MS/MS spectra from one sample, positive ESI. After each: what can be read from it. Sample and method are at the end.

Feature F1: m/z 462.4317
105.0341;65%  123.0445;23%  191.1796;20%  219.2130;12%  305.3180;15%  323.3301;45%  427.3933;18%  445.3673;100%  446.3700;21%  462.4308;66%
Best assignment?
Neutral losses: H2O + NH3 to 427.3933. Small ions: 123.0445 C7H7O2+. RT 1023 s.

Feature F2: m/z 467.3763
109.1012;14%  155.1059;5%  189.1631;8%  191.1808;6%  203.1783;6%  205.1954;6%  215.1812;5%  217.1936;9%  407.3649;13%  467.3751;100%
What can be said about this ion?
Ion formula C28H51O5+; adduct and structure open. May be an in-source fragment. RT 1012 s.

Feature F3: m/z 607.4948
81.0741;13%  227.1265;19%[C12H19O4+]  259.2025;12%  277.2164;55%[C18H29O2+]  313.2734;100%[C19H37O3+]  351.2534;89%[C21H35O4+]  467.3729;63%[C28H51O5+]  507.4027;59%[C31H55O5+]  589.4799;61%[C37H65O5+]  607.4968;19%[C37H67O6+ (precursor)]
Best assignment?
Best ion formula, uncertain: C37H67O6+. RT 1013 s.

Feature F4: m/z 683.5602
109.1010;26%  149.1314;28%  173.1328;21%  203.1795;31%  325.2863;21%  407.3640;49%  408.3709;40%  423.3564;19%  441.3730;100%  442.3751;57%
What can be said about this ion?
Small ions: 173.1328 C13H17+, 109.1010 C8H13+. RT 1011 s.

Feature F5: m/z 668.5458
261.2211;38%[C18H29O+]  335.2590;52%[C21H35O3+]  337.2752;54%[C21H37O3+]  339.2896;90%[C21H39O3+]  491.3737;36%  493.3924;25%  533.4198;100%  534.4258;19%  599.5093;22%  617.5127;38%
Identity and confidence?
Ion formula C39H74NO7+; adduct and structure open. RT 1016 s.

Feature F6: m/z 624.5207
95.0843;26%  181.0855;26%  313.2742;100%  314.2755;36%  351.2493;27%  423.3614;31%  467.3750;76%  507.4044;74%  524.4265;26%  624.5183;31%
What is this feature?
Best ion formula, uncertain: C37H70NO6+. RT 1013 s.

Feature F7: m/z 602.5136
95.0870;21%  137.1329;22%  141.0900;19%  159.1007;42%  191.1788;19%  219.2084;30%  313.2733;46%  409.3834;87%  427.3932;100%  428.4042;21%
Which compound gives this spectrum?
Candidate ion formulas, none certain: C33H68N3O6+, score 0.38. Small ions: 137.1329 C10H17+. RT 1009 s.

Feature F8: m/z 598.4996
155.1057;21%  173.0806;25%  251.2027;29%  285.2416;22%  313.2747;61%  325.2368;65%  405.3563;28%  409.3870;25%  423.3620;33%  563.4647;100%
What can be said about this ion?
Unknown. RT 1019 s.

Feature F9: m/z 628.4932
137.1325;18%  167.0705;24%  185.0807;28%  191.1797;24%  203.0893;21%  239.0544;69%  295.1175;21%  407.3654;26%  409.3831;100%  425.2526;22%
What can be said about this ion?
Small ions: 137.1325 C10H17+. RT 1016 s.

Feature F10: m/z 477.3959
167.0681;19%  181.0873;26%  399.3664;15%  409.3448;66%[C29H45O+]  427.3565;33%[C29H47O2+]  441.3725;80%[C30H49O2+]  442.3776;21%  445.3696;59%[C29H49O3+]  459.3788;33%  477.3917;100%[C30H53O4+ (precursor)]
What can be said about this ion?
C30H53O4+; most likely C30H52O4 as [M+H]+. No structure assigned. Class: Prenol lipids. RT 1020 s.

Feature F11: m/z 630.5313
241.0711;32%  249.2209;20%[C17H29O+]  297.1328;24%  299.2575;34%[C18H35O3+]  313.2739;100%[C19H37O3+]  323.2577;70%[C20H35O3+]  337.2727;21%[C21H37O3+]  453.3557;22%  467.3731;54%  561.4885;73%
Identity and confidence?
Best ion formula, uncertain: C36H72NO7+. RT 1019 s.

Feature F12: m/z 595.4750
109.0998;7%  149.1292;5%  189.1592;5%  191.1790;7%  233.1896;4%[C16H25O+]  405.3527;6%[C30H45+]  423.3624;75%[C30H47O+]  424.3680;11%  439.3574;7%[C30H47O2+]  595.4731;100%[C39H63O4+ (precursor)]
What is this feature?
Best ion formula, uncertain: C39H63O4+. RT 1018 s.

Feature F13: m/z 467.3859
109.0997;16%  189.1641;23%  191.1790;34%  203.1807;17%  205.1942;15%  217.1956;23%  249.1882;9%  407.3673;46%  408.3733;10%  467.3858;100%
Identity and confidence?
No annotation. RT 1018 s.

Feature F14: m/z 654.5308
159.1176;14%[C12H15+]  161.1315;17%  259.2063;45%[C18H27O+]  275.2004;32%[C18H27O2+]  327.2894;100%[C20H39O3+]  333.2419;35%[C21H33O3+]  349.2357;21%[C21H33O4+]  521.4201;31%[C32H57O5+]  561.4506;28%[C35H61O5+]  603.5004;32%
Identity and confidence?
C38H72NO7+; most likely C38H68O7 as [M+NH4]+. No structure assigned. RT 1013 s.

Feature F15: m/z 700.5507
99.0443;7%[C5H7O2+]  121.1017;6%  133.1019;17%  135.0802;37%[C9H11O+]  149.0955;10%[C10H13O+]  173.1326;9%[C13H17+]  191.1439;19%[C13H19O+]  207.1369;7%[C13H19O2+]  225.1488;100%[C13H21O3+]  226.1513;10%
Which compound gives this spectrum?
Best ion formula, uncertain: C43H74NO6+. RT 1015 s.

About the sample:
Source given for the study: eudicotyledons
MS platform: Maxis II q-TOF
Preparation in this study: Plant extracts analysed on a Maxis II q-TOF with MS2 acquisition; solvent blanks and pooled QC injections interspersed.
Title: Various plant parts
Accession: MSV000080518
